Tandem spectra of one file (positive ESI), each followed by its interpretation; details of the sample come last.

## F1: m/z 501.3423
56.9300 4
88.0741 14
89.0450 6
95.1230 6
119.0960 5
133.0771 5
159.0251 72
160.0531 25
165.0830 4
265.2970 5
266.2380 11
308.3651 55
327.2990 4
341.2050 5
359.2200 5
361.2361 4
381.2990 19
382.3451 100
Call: Ion formula C27H49O8+; adduct and structure open. This scan alone may not settle the call. It comes off at 1007 s.

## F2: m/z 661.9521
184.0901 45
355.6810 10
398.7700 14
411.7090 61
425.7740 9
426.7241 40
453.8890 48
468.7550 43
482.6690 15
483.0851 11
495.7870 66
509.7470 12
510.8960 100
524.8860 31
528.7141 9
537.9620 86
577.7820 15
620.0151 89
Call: Likely inorganic or metal-containing ion. Confidence 0.65. It comes off at 1007 s.

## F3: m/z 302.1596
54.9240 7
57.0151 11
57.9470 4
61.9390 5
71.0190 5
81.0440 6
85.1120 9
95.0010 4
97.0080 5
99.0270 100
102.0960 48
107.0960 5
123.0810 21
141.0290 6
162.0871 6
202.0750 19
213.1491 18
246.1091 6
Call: Unknown. It comes off at 1007 s.

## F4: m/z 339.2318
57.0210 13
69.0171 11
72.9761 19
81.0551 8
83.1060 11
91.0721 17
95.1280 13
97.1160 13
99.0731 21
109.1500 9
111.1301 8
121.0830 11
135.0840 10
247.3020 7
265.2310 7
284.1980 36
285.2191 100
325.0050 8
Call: Ion formula probably C23H31O2+. Much of the strong signal is not assigned to this ion. It comes off at 1007 s.

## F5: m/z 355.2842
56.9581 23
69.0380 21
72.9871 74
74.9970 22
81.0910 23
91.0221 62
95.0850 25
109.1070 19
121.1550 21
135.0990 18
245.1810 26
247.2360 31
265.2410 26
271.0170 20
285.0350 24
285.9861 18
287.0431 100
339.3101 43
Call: Ion formula probably C21H39O4+. Much of the strong signal is not assigned to this ion. It comes off at 1007 s.

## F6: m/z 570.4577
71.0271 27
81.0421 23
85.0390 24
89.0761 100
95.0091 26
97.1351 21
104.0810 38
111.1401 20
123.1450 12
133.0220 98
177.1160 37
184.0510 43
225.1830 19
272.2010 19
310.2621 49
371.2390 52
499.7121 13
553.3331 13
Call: Unknown. It comes off at 1007 s.

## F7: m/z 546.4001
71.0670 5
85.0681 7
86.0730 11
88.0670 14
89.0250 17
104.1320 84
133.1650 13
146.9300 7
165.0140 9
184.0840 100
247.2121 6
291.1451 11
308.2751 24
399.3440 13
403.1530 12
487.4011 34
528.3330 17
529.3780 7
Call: Ion formula probably C29H56NO8+. This scan alone may not settle the call. Much of the strong signal is not assigned to this ion. It comes off at 1007 s.

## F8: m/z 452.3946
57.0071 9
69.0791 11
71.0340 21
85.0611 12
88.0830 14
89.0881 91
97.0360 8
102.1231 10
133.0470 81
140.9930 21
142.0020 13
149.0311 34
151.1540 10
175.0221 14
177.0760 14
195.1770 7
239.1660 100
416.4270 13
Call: Ion formula C24H54NO6+; adduct and structure open. This scan alone may not settle the call. It comes off at 1007 s.

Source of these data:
Source: Homo sapiens
Acquired on: Orbitrap Eclipse
This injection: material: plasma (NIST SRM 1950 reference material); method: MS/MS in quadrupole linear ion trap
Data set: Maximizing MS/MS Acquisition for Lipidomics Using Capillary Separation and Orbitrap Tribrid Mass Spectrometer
